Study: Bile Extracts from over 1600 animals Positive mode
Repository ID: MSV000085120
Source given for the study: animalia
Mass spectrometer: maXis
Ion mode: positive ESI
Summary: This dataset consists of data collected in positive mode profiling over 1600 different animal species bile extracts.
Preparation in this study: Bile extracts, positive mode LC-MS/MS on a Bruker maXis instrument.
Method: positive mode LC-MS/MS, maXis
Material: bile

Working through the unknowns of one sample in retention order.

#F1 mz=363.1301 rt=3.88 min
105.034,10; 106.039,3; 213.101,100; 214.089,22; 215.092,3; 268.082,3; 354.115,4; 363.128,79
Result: Tentative formulas, best first: C16H19N4O6+ (score 0.18, explains 82%). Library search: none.

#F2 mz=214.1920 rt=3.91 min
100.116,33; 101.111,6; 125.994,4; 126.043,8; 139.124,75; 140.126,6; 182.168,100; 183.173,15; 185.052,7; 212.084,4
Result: Mass differences fit CH4O to 182.168. Small ions: 139.124 C8H15N2+. No confident formula. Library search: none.

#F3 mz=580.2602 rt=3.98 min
126.024,94; 161.134,31; 201.163,27 C15H21+; 208.064,51 C7H14NO4S+; 215.181,47; 229.160,27; 321.254,36 C24H33+; 339.269,73; 464.283,100; 465.281,37 C26H41O7+
Result: [M+H]+ of C26H45NO9S2; best candidate, uncertain: taurodeoxycholic acid 3-sulfate, CC(CCC(=O)NCCS(=O)(=O)O)C1CCC2C3CCC4CC(OS(=O)(=O)O)CCC4(C)C3CC(O)C12C. Likely class: Steroids and steroid derivatives.
Ranked candidates for C26H45NO9S2 [M+H]+: taurodeoxycholic acid 3-sulfate, CC(CCC(=O)NCCS(=O)(=O)O)C1CCC2C3CCC4CC(OS(=O)(=O)O)CCC4(C)C3CC(O)C12C (55%); Taurochenodeoxycholic acid 7-sulfate, CC(CCC(=O)NCCS(=O)(=O)O)C1CCC2C3C(OS(=O)(=O)O)CC4CC(O)CCC4(C)C3CCC12C (4%); something else (41%)

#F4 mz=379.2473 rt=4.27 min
109.106,26; 147.118,30 C11H15+; 171.118,25 C13H15+; 185.132,34 C14H17+; 239.180,23; 255.206,20; 279.210,39 C21H27+; 297.222,100 C21H29O+ (loss of CH6O4); 315.231,53 C21H31O2+ (loss of CH2O2 + H2O); 377.148,44
Result: Ion C22H35O5+, likely [M+H]+ of C22H34O5; structure open.

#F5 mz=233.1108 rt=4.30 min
151.034,100 C7H7N2S+ (*Nc1nc2ccccc2s1); 152.038,11; 153.027,5; 217.091,3; 230.100,3; 231.102,3; 233.112,12 C13H17N2S+ precursor
Result: Likely N-Cyclohexyl-1,3-benzothiazol-2-amine, c1ccc2sc(NC3CCCCC3)nc2c1 (C13H16N2S, [M+H]+). Likely class: Benzothiazoles.
Ranked candidates for C13H16N2S [M+H]+: N-Cyclohexyl-1,3-benzothiazol-2-amine, c1ccc2sc(NC3CCCCC3)nc2c1 (76%); something else (24%)

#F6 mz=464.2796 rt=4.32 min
126.025,100; 147.118,31 C11H15+; 149.137,33; 199.149,46 C15H19+; 201.166,47; 208.063,66; 215.180,34 C16H23+; 227.142,31 C16H19O+; 321.253,30; 464.281,55 C26H42NO4S+ precursor
Result: Tentative composition C26H42NO4S+.

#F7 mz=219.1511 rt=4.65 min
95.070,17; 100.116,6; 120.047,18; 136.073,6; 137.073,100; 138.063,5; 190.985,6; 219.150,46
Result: Tentative formulas, best first: C10H23N2OS+ (score 0.11, explains 51%). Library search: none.

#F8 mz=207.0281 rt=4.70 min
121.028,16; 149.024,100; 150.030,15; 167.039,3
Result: Mass differences fit C3H2O3 to 121.028. Tentative formulas, best first: C10H7O5+ (score 0.87, explains 84%). Under C10H7O5+: fragment formulas: 149.024 C8H5O3+, 121.028 C7H5O2+. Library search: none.
